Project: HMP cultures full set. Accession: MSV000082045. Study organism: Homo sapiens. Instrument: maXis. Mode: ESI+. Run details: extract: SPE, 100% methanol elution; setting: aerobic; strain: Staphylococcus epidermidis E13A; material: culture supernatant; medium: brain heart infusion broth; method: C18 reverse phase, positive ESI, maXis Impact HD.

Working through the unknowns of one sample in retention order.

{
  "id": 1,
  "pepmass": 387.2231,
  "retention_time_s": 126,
  "ions": [[86.0962,25,"C5H12N+"],[127.0869,34,"C6H11N2O+"],[128.0887,13],[136.0754,15,"C8H10NO+"],[155.0835,15],[169.1300,31],[189.1193,15],[229.1544,100,"C11H21N2O3+"],[256.1278,12,"C11H18N3O4+"],[286.1767,30]]
}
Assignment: Best ion formula, uncertain: C17H31N4O6+. Estimated probability 0.62.

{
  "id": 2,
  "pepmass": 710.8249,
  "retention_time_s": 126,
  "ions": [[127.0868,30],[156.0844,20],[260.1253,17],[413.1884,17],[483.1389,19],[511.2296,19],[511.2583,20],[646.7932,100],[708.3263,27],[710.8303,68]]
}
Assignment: Fragments with one fitting formula: 127.0868 C6H11N2O+. Formula: undetermined. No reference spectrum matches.

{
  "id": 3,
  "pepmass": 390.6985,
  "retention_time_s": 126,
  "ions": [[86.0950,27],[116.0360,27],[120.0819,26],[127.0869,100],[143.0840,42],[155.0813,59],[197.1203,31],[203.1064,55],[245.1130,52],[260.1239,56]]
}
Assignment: Fragments with one fitting formula: 127.0869 C6H11N2O+, 86.0950 C5H12N+. Often a marker: 86.0950 (leucine or isoleucine immonium); isomers are possible. Formula: undetermined. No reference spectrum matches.
